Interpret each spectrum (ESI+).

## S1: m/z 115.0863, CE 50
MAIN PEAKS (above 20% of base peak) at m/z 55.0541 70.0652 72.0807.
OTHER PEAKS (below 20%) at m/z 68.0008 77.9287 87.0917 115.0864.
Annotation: C5H11N2O+; most likely C5H10N2O as [M+H]+. No structure assigned. (p = 0.90) The spectrum may be mixed. Retention 14.9 min.
Assigned peaks: 115.0864 precursor | 87.0917 C4H11N2+ loss of CO | 72.0807 C4H10N+ loss of HNCO | 70.0652 C4H8N+ loss of CH3NO | 55.0541 C4H7+ loss of CH4N2O

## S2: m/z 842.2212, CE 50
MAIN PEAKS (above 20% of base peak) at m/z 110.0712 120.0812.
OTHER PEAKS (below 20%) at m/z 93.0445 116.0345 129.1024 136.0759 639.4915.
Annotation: No confident formula. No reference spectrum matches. Retention 14.9 min.

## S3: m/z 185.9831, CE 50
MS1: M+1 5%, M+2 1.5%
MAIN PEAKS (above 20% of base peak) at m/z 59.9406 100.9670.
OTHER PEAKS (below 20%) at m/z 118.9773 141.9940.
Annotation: Likely inorganic or metal-containing ion. (p = 0.80). Retention 14.9 min.

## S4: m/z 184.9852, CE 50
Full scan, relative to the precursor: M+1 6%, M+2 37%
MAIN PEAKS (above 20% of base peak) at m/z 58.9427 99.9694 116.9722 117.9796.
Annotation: Likely inorganic or metal-containing ion. (p = 0.65). Retention 14.9 min.

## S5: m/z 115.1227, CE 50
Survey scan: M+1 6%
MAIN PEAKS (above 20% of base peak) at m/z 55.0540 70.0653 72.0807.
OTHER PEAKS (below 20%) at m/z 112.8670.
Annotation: C6H15N2+; most likely C6H14N2 as [M+H]+. No structure assigned. (p = 0.74). Retention 14.9 min.
Ranked candidates for C6H14N2 [M+H]+: 2,4,5-trimethylimidazolidine, CC1NC(C)C(C)N1 0.05 | 2-methyl-1,3-diazepane, CC1NCCCCN1 0.04 | N'-ethenylbutane-1,4-diamine, C=CNCCCCN 0.04 | 2-(aziridin-1-yl)-2-methylpropan-1-amine, CC(C)(CN)N1CC1 0.03 | something else 0.84
Assigned peaks: 72.0807 C4H10N+ loss of C2H5N | 70.0653 C4H8N+ loss of C2H7N | 55.0540 C4H7+ loss of C2H8N2

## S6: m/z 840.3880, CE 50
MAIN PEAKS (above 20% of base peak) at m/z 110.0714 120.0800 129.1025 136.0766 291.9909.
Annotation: No confident formula. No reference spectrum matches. The spectrum may be mixed. Retention 14.9 min.

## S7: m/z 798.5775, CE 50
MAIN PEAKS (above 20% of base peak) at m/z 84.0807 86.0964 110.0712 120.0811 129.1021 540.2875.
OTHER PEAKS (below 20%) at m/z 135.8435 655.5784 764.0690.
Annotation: No confident formula. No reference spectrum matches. The spectrum may be mixed. Retention 14.9 min.

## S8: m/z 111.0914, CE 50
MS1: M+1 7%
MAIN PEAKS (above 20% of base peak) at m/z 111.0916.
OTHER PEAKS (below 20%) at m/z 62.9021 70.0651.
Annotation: Ion formula C6H11N2+; adduct and structure open. A better scan would help confirm this. (p = 0.98). Retention 14.9 min.
Assigned peaks: 111.0916 precursor | 70.0651 C4H8N+ loss of C2H3N

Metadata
Organism: Homo sapiens (uninfected)
Acquired on: Thermo Orbitrap Exploris 240
Sample metadata: time: 12 h; treatment: vehicle (DMSO); health: uninfected; material: red blood cells; chromatography: HILIC; Atlantis Premier BEH Z-HILIC (100 x 2.1mm, 1.7um)
Project: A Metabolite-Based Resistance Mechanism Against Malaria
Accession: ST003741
